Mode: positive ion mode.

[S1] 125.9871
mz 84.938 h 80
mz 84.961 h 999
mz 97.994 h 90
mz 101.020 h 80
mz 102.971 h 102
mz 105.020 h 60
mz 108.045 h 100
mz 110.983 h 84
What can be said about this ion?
Reads as calcium adduct ion (CaC3H4NO2+). Confidence 0.65. Eluted at 6.1 min.

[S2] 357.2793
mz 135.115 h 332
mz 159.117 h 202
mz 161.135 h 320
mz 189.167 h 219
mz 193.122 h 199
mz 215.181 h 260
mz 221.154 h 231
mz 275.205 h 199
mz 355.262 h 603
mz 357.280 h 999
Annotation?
Best ion formula, uncertain: C24H37O2+. Much of the strong signal is not assigned to this ion. Eluted at 6.1 min.

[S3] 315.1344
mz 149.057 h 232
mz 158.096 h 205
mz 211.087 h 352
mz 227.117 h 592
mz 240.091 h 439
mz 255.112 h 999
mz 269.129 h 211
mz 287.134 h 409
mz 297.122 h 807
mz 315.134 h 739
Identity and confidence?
C17H19N2O4+; most likely C17H18N2O4 as [M+H]+. No structure assigned. Eluted at 5.9 min.

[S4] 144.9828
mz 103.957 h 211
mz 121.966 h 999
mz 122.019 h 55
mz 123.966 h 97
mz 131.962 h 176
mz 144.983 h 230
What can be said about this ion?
Reads as inorganic or metal-containing ion. Confidence 0.80. Eluted at 6.0 min.

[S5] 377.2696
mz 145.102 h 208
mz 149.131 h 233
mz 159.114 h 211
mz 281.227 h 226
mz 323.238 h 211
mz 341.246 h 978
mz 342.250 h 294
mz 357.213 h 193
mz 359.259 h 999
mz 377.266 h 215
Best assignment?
Ion formula C23H37O4+; adduct and structure open. Much of the strong signal is not assigned to this ion. Eluted at 5.9 min.

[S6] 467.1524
mz 172.103 h 78
mz 237.105 h 89
mz 250.897 h 75
mz 252.136 h 77
mz 283.152 h 81 ion C13H24NaO5+
mz 291.122 h 999 ion C14H20NaO5+
mz 292.119 h 175
mz 423.820 h 72
mz 448.227 h 69
mz 467.152 h 579 ion C20H28NaO11+ precursor
What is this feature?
Best ion formula, uncertain: C20H28NaO11+. Confidence 0.84. Eluted at 6.1 min.

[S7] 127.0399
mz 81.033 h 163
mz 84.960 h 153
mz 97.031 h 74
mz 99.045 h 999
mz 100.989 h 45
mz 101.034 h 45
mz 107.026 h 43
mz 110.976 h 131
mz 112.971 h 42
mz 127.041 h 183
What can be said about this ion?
Neutral losses: CO to 99.045. By mass alone: 99.045 C5H7O2+. Eluted at 5.9 min.

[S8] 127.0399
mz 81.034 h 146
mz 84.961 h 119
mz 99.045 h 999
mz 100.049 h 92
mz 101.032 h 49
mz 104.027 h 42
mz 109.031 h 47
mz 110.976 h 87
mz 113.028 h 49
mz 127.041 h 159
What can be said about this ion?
Neutral losses: CO to 99.045, CH2O2 to 81.034. By mass alone: 81.034 C5H5O+. Eluted at 5.9 min.

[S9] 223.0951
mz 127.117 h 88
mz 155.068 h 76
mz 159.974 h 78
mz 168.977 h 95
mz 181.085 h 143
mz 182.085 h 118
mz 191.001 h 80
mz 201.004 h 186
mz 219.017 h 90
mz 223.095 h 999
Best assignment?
Neutral losses: C2H2O to 181.085. Eluted at 6.0 min.

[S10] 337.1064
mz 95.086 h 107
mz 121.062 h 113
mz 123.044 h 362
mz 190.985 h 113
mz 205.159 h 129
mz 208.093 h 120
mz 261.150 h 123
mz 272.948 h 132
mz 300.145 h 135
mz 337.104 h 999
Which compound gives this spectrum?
By mass alone: 123.044 C7H7O2+, 95.086 C7H11+. Eluted at 5.9 min.

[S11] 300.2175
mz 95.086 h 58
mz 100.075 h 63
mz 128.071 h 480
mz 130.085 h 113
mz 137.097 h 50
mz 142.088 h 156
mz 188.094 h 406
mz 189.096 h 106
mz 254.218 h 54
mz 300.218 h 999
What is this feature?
Best ion formula, uncertain: C16H30NO4+. Eluted at 5.8 min.

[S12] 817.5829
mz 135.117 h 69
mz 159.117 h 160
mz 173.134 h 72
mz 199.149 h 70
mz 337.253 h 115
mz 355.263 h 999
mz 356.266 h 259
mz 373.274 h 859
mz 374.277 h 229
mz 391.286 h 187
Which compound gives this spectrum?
Ion formula C48H81O10+; adduct and structure open. Eluted at 6.2 min.

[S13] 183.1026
mz 93.002 h 152
mz 99.044 h 999 ion C5H7O2+
mz 113.965 h 130
mz 127.039 h 831 ion C6H7O3+
mz 139.005 h 124
mz 141.962 h 217
mz 156.135 h 130
mz 157.018 h 172
mz 159.969 h 118
mz 164.987 h 148
Best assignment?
Best ion formula, uncertain: C10H15O3+. May be an in-source fragment. Confidence 0.73. Eluted at 5.9 min.

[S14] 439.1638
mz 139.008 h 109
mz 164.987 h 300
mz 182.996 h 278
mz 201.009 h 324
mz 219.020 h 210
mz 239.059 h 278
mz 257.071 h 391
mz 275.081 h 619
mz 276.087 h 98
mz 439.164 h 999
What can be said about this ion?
Ranked ion formulas (unconfirmed): C19H27N4O6S+ (score 0.14, explains 91%). Eluted at 5.9 min.

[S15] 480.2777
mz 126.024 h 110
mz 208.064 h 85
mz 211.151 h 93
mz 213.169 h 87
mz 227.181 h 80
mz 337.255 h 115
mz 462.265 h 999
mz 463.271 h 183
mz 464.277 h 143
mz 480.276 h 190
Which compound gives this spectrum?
Ion formula C26H42NO5S+; adduct and structure open. Eluted at 5.7 min.

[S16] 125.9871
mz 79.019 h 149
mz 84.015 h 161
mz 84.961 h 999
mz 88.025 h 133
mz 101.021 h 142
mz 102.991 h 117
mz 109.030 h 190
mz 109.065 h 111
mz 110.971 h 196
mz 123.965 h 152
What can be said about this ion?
Reads as inorganic or metal-containing ion. This scan alone may not settle the call. Confidence 0.56. Eluted at 6.0 min.

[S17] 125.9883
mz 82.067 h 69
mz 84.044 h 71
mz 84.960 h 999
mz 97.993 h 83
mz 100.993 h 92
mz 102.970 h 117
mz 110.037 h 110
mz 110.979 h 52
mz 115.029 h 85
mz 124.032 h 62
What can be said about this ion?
Reads as inorganic or metal-containing ion. Confidence 0.80. Eluted at 5.8 min.

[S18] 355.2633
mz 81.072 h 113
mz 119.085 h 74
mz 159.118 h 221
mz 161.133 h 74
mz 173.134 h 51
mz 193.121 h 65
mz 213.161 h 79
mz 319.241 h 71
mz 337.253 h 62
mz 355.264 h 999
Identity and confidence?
Ion formula C24H35O2+; adduct and structure open. May be an in-source fragment. Eluted at 6.2 min.

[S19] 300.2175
mz 100.076 h 23 ion C5H10NO+
mz 128.072 h 554 ion C6H10NO2+
mz 142.086 h 177 ion C7H12NO2+
mz 188.094 h 365
mz 189.100 h 32
mz 254.213 h 69 ion C15H28NO2+
mz 300.218 h 999 ion C16H30NO4+ precursor
What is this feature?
Best ion formula, uncertain: C16H30NO4+. This scan alone may not settle the call. Confidence 0.78. Eluted at 5.8 min.

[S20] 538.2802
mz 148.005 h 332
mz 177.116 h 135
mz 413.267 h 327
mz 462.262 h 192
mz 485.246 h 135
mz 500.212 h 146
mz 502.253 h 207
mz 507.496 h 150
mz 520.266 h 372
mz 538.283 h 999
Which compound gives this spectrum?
Ion formula C26H45NNaO7S+; adduct and structure open. Eluted at 5.7 min.

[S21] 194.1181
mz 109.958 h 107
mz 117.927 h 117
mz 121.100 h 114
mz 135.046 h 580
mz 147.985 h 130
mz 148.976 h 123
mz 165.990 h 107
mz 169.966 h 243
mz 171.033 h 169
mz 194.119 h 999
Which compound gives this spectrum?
Best ion formula, uncertain: C11H16NO2+. This scan alone may not settle the call. Eluted at 6.1 min.

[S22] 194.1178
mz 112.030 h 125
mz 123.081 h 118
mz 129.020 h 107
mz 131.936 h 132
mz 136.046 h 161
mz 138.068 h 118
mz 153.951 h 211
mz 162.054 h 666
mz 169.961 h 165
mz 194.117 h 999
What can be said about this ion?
Best ion formula, uncertain: C11H16NO2+. Eluted at 5.8 min.

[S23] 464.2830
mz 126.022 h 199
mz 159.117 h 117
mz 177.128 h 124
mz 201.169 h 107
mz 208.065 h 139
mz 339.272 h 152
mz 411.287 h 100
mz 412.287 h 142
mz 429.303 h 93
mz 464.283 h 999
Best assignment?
Ion formula C26H42NO4S+; adduct and structure open. Eluted at 6.2 min.

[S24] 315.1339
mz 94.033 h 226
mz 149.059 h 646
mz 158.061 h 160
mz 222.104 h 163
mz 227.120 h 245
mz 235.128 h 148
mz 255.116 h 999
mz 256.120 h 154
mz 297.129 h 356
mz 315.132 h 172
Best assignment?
Best ion formula, uncertain: C17H19N2O4+. Much of the strong signal is not assigned to this ion. Eluted at 5.9 min.

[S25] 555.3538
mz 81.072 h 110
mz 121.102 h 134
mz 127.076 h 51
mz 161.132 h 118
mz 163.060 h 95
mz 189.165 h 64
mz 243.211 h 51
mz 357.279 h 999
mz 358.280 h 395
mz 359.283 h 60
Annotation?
By mass alone: 161.132 C12H17+, 127.076 C7H11O2+, 121.102 C9H13+. Eluted at 6.1 min.

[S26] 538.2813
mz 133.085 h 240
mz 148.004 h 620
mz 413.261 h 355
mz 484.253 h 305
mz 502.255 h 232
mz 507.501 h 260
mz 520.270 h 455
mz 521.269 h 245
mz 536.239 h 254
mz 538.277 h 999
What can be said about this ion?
Neutral losses: 3 H2O to 484.253. Eluted at 5.8 min.

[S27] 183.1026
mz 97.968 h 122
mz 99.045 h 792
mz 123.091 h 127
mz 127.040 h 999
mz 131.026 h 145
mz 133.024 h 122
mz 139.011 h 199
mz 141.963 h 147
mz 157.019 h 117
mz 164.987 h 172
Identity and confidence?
Neutral losses: C4H8 to 127.040. By mass alone: 127.040 C6H7O3+, 99.045 C5H7O2+. Eluted at 5.9 min.

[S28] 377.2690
mz 95.086 h 95 ion C7H11+
mz 145.101 h 93 ion C11H13+
mz 159.118 h 240 ion C12H15+
mz 161.133 h 82 ion C12H17+
mz 173.134 h 84
mz 323.237 h 124 ion C23H31O+
mz 341.247 h 899 ion C23H33O2+
mz 359.261 h 999 ion C23H35O3+
mz 360.261 h 155
mz 377.269 h 414 ion C23H37O4+ precursor
What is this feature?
C23H37O4+; most likely C23H36O4 as [M+H]+. No structure assigned. Confidence 0.78. Eluted at 5.9 min.

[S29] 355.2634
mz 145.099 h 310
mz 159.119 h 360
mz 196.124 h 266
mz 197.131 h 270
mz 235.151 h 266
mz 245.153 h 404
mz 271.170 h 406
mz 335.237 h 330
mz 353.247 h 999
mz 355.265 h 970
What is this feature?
Ion formula C24H35O2+; adduct and structure open. This scan alone may not settle the call. Eluted at 6.3 min.

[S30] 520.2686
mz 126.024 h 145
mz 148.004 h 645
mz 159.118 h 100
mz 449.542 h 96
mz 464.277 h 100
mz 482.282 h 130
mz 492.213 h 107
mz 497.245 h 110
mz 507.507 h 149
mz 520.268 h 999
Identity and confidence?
By mass alone: 159.118 C12H15+. Eluted at 5.9 min.

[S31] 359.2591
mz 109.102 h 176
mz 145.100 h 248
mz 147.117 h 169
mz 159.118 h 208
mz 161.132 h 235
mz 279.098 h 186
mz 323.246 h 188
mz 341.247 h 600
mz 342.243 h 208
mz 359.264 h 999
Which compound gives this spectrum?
By mass alone: 147.117 C11H15+, 109.102 C8H13+. Eluted at 5.9 min.

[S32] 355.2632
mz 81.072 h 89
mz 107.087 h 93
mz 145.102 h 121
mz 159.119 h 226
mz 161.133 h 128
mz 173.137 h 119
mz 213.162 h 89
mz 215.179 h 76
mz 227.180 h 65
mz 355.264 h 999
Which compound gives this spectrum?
Ion formula C24H35O2+; adduct and structure open. May be an in-source fragment. Eluted at 6.2 min.

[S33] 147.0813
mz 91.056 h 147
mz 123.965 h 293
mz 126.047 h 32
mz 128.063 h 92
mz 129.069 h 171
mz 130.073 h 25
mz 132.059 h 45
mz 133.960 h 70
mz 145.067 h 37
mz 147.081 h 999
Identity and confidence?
C10H11O+; most likely C10H10O as [M+H]+. No structure assigned. Eluted at 5.6 min.

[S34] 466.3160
mz 209.133 h 175 ion C16H17+
mz 337.252 h 543
mz 355.264 h 468 ion C24H35O2+
mz 373.273 h 206
mz 411.218 h 211
mz 412.287 h 999 ion C26H38NO3+
mz 413.291 h 276
mz 429.229 h 288
mz 430.296 h 754 ion C26H40NO4+
mz 447.246 h 209
What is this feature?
Likely glycocholic acid, CC(CCC(=O)NCC(=O)O)C1CCC2C3C(O)CC4CC(O)CCC4(C)C3CC(O)C12C (C26H43NO6, [M+H]+). Confidence 0.84. Eluted at 6.2 min.
Ranked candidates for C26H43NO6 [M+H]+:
- glycocholic acid, CC(CCC(=O)NCC(=O)O)C1CCC2C3C(O)CC4CC(O)CCC4(C)C3CC(O)C12C, p=0.84
- not listed, p=0.16

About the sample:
Sample origin: Mus musculus
Mass spectrometer: maXis 4G
Preparation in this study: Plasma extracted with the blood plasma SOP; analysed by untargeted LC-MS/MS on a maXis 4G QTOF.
Group: specific-pathogen-free mouse
Data set: Nobel twin study blood plasma
Accession: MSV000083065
